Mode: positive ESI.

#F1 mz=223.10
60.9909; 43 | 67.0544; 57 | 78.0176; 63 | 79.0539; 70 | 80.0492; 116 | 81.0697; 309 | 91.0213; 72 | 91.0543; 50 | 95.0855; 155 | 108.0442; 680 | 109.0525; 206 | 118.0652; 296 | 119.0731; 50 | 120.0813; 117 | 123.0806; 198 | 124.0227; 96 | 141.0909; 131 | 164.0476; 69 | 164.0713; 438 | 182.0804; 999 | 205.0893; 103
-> Fragments with one fitting formula: 120.0813 C8H10N+, 118.0652 C8H8N+, 95.0855 C7H11+, 81.0697 C6H9+, 80.0492 C5H6N+, 79.0539 C6H7+, 67.0544 C5H7+. RT = 7.6 min

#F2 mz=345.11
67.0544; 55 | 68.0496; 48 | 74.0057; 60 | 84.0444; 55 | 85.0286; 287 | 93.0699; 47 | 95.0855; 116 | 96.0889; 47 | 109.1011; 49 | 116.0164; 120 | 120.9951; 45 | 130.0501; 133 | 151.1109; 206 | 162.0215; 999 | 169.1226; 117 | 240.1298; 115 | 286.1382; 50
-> Fragments with one fitting formula: 169.1226 C10H17O2+, 130.0501 C5H8NO3+, 95.0855 C7H11+, 85.0286 C4H5O2+, 84.0444 C4H6NO+, 67.0544 C5H7+. RT = 7.6 min

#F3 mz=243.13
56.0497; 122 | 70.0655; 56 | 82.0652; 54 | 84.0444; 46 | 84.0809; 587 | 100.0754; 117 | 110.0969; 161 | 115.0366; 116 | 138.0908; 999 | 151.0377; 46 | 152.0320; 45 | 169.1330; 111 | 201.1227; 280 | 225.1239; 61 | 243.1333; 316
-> Fragments with one fitting formula: 100.0754 C5H10NO+, 84.0809 C5H10N+, 70.0655 C4H8N+, 56.0497 C3H6N+. Commonly read as 84.0809 (lysine or pipecolate immonium), though other structures fit. RT = 7.6 min

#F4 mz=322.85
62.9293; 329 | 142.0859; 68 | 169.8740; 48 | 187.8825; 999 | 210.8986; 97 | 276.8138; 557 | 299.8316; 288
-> Reads as inorganic or metal-containing ion. (p = 0.80). RT = 7.6 min

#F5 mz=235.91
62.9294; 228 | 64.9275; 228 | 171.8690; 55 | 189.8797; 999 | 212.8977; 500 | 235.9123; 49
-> Reads as inorganic or metal-containing ion. (p = 0.80). RT = 7.6 min

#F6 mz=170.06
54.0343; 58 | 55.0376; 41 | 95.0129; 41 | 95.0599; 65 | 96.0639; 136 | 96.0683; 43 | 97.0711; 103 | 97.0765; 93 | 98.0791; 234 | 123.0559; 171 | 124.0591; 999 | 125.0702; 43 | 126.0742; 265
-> Fragments with one fitting formula: 97.0765 C5H9N2+, 54.0343 C3H4N+. RT = 7.6 min

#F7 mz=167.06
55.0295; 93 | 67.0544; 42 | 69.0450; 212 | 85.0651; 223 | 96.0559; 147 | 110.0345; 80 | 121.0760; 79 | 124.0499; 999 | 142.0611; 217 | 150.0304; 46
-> Fragments with one fitting formula: 85.0651 C5H9O+. RT = 7.7 min

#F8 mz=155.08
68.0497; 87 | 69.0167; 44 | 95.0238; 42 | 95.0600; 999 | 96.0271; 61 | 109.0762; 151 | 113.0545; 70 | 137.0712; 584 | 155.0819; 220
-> Fragments with one fitting formula: 137.0712 C7H9N2O+, 109.0762 C6H9N2+, 95.0600 C5H7N2+, 68.0497 C4H6N+. RT = 7.7 min

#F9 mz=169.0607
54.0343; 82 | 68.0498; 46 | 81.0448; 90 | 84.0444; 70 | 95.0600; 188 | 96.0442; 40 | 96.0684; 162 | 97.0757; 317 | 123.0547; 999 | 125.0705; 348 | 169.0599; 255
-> Fragments with one fitting formula: 97.0757 C5H9N2+, 95.0600 C5H7N2+, 84.0444 C4H6NO+, 81.0448 C4H5N2+, 54.0343 C3H4N+. RT = 7.7 min

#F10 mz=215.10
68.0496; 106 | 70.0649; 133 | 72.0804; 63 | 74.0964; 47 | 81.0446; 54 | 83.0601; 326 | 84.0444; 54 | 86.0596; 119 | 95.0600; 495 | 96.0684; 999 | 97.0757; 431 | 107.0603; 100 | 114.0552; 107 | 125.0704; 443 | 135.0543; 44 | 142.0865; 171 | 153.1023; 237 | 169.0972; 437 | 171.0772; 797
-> Fragments with one fitting formula: 86.0596 C4H8NO+, 72.0804 C4H10N+, 70.0649 C4H8N+. RT = 7.6 min

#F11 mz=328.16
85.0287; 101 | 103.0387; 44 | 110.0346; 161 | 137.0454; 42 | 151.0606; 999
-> Fragments with one fitting formula: 151.0606 C5H11O5+, 110.0346 C4H4N3O+, 85.0287 C4H5O2+. RT = 7.7 min

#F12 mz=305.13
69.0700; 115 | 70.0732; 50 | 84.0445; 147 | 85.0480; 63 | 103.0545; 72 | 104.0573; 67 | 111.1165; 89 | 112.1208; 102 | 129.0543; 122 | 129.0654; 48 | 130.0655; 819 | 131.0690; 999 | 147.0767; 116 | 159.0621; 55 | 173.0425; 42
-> Fragments with one fitting formula: 147.0767 C5H11N2O3+, 130.0655 C9H8N+, 111.1165 C8H15+, 103.0545 C8H7+, 84.0445 C4H6NO+, 69.0700 C5H9+. Commonly read as 130.0655 (indole methylene), though other structures fit. RT = 7.7 min

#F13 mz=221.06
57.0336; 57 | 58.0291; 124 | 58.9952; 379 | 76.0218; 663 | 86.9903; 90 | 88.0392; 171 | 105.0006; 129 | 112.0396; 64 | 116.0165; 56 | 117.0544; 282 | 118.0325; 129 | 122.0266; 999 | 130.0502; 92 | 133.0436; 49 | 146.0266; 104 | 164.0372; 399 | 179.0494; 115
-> Fragments with one fitting formula: 130.0502 C5H8NO3+, 117.0544 C5H9O3+, 112.0396 C5H6NO2+, 88.0392 C3H6NO2+, 58.0291 C2H4NO+, 57.0336 C3H5O+. RT = 7.7 min

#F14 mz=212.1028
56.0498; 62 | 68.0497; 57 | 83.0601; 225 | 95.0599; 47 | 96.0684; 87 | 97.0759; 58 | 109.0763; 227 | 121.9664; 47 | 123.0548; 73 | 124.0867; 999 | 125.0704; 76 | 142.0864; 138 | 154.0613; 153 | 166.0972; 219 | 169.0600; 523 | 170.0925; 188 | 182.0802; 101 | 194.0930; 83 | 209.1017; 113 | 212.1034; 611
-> Fragments with one fitting formula: 170.0925 C7H12N3O2+, 166.0972 C8H12N3O+, 154.0613 C6H8N3O2+, 142.0864 C7H12NO2+, 124.0867 C6H10N3+, 109.0763 C6H9N2+, 97.0759 C5H9N2+, 83.0601 C4H7N2+, 68.0497 C4H6N+, 56.0498 C3H6N+. RT = 7.6 min

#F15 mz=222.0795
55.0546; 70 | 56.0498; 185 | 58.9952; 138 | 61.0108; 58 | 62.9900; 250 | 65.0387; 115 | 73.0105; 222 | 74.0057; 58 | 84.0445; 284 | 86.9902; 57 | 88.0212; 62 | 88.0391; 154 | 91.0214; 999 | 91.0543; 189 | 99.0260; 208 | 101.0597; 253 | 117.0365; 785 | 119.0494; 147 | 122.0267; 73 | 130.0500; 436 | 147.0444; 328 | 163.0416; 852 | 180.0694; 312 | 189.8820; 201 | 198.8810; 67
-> Fragments with one fitting formula: 130.0500 C5H8NO3+, 101.0597 C5H9O2+, 91.0543 C7H7+, 88.0391 C3H6NO2+, 84.0445 C4H6NO+, 65.0387 C5H5+, 56.0498 C3H6N+, 55.0546 C4H7+. Commonly read as 91.0543 (benzyl or tropylium), 84.0445 (glutamate or glutamine fragment), though other structures fit. RT = 7.7 min

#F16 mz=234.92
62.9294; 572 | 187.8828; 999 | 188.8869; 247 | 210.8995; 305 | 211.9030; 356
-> Reads as inorganic or metal-containing ion. (p = 0.80). RT = 7.6 min

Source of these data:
Sample origin: Homo sapiens
MS platform: Q Exactive
Material: urine
Smoking: Smoker
Clinical group: resistant hypertension patients
Extract: chloroform/methanol/water (1:3:1)
Method: pHILIC, Q Exactive, positive mode MS/MS
Data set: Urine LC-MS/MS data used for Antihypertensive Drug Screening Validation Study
